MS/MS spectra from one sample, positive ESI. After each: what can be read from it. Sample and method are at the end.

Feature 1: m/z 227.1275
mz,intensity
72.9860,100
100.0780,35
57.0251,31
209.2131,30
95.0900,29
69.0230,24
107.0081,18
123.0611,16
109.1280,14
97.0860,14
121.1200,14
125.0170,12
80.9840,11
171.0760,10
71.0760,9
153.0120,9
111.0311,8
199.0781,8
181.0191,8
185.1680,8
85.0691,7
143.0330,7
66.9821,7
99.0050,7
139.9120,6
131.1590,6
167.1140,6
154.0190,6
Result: Ion formula C12H19O4+; adduct and structure open. This scan alone may not settle the call. Some main peaks are unassigned, so the spectrum may be mixed. Retention 29.2 min.

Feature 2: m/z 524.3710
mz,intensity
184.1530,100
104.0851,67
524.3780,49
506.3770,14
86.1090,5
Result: Ion formula C26H55NO7P+; adduct and structure open. This scan alone may not settle the call. Some main peaks are unassigned, so the spectrum may be mixed. Retention 29.2 min.

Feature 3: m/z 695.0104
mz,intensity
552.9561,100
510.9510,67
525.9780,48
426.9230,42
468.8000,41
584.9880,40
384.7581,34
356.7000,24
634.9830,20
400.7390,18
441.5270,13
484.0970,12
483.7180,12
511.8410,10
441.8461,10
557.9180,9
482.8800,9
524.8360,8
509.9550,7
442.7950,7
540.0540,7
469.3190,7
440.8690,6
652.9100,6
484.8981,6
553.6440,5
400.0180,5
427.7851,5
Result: Likely inorganic or metal-containing ion. (p = 0.65). Retention 29.2 min.

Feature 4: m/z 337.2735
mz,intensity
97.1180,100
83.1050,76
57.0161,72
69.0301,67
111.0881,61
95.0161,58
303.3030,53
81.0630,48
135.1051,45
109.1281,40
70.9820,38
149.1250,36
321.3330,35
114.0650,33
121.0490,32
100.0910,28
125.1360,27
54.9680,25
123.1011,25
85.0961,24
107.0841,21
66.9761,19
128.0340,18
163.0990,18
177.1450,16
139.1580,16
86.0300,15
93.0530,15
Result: Tentative composition C21H37O3+. Some main peaks are unassigned, so the spectrum may be mixed. Retention 29.2 min.

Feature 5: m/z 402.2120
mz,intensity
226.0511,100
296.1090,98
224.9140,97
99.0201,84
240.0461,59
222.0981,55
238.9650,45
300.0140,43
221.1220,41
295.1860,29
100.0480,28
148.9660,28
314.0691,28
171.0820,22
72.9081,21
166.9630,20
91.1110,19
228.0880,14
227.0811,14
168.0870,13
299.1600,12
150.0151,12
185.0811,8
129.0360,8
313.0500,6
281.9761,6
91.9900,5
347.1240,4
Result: Likely siloxane background ion. This scan alone may not settle the call. (p = 0.93). Retention 29.2 min.

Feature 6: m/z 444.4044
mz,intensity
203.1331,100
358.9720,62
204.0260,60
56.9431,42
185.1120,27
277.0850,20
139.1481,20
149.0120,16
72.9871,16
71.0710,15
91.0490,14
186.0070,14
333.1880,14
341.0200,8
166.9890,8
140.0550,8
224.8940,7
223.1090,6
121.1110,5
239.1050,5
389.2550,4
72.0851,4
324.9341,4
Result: Likely formula C26H50O4 ([M+NH4]+, ion C26H54NO4+). Some main peaks are unassigned, so the spectrum may be mixed. Retention 29.2 min.

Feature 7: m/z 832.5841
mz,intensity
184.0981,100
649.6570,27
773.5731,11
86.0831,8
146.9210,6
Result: Likely formula C46H84NO8P ([M+Na]+, ion C46H84NNaO8P+). This scan alone may not settle the call. (p = 0.74). Retention 29.2 min.

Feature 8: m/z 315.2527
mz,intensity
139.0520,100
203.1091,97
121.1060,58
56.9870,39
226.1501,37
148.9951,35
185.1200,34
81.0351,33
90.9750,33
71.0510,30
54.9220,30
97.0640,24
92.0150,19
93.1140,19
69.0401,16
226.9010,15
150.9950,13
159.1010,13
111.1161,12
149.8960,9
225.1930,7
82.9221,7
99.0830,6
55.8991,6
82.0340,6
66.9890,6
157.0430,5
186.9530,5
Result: Tentative composition C18H35O4+. Some main peaks are unassigned, so the spectrum may be mixed. Retention 29.2 min.

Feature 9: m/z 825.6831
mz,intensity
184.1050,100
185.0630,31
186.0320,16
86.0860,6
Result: Tentative composition C48H94N2O6P+. This scan alone may not settle the call. Some main peaks are unassigned, so the spectrum may be mixed. Retention 29.2 min.

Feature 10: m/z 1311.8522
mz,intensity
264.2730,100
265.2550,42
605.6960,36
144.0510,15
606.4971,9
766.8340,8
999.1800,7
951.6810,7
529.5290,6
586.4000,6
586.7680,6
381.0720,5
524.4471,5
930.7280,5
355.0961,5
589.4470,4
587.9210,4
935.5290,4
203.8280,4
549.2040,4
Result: Tentative composition C66H123N2O23+. Some main peaks are unassigned, so the spectrum may be mixed. Retention 29.3 min.

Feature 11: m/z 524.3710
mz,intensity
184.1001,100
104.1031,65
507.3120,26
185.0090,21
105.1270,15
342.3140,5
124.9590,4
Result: Ion formula C26H55NO7P+; adduct and structure open. Retention 29.3 min.

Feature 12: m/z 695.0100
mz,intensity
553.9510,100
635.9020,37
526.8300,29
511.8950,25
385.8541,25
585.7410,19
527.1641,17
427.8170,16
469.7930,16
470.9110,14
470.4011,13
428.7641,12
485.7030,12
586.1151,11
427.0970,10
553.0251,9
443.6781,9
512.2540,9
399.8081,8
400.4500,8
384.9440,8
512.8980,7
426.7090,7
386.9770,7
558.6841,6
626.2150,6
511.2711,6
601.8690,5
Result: Likely inorganic or metal-containing ion. (p = 0.65). Retention 29.3 min.

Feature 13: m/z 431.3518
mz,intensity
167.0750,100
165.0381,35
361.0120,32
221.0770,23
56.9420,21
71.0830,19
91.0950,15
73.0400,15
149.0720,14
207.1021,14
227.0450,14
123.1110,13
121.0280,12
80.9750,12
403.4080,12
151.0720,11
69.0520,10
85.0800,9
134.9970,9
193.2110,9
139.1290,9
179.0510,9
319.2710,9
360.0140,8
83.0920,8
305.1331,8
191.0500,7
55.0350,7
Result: Tentative composition C28H47O3+. Some main peaks are unassigned, so the spectrum may be mixed. Retention 29.3 min.

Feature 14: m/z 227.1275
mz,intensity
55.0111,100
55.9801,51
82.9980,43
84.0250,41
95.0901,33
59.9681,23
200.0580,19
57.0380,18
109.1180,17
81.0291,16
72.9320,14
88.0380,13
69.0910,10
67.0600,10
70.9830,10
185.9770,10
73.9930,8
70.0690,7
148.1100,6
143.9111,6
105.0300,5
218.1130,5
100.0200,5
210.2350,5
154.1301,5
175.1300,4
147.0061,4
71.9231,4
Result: Ion formula C12H19O4+; adduct and structure open. This scan alone may not settle the call. Some main peaks are unassigned, so the spectrum may be mixed. Retention 29.3 min.

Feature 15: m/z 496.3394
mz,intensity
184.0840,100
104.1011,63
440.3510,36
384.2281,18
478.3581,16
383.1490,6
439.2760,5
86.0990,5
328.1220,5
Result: Tentative composition C24H51NO7P+. Some main peaks are unassigned, so the spectrum may be mixed. Retention 29.3 min.

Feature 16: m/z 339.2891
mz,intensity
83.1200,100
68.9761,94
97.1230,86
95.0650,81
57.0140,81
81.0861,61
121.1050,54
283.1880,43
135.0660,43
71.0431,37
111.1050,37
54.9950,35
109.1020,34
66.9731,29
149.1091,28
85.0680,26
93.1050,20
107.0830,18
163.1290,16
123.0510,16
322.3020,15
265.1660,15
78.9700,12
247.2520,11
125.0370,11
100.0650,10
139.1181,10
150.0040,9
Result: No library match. No confident formula. Retention 29.3 min.

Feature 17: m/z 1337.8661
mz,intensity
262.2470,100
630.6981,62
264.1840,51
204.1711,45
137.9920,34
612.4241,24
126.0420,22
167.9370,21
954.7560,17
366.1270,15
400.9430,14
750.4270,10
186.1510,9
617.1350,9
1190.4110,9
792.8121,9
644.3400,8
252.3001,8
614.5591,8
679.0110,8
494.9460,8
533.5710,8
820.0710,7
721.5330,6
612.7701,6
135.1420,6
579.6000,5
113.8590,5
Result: Tentative composition C68H125N2O23+. This scan alone may not settle the call. Some main peaks are unassigned, so the spectrum may be mixed. Retention 29.3 min.

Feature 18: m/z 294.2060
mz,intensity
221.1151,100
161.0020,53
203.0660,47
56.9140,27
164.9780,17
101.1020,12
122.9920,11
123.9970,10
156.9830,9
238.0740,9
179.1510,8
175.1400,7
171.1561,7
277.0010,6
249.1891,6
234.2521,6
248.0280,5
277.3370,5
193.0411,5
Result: Tentative composition C17H28NO3+. This scan alone may not settle the call. Some main peaks are unassigned, so the spectrum may be mixed. Retention 29.3 min.

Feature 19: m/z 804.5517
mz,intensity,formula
184.0361,100,C4H11NO5P+
621.5101,77,C41H67NO3+•
745.5231,27,
344.3600,22,
343.3380,19,
146.9510,16,
184.9431,13,
86.0830,12,
607.4340,11,C39H59O5+
551.2610,10,C28H42NO8P+•
599.5750,8,C41H75O2+
495.3640,8,
387.3630,4,
Result: A weak lead: PC 38:7, C46H78NO8P, [M+H]+. This scan alone may not settle the call. (p = 0.62). Retention 29.3 min.

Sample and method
Source: Homo sapiens
MS platform: Orbitrap Eclipse
Material: plasma (NIST SRM 1950 reference material)
Method: MS/MS in quadrupole linear ion trap
Dataset: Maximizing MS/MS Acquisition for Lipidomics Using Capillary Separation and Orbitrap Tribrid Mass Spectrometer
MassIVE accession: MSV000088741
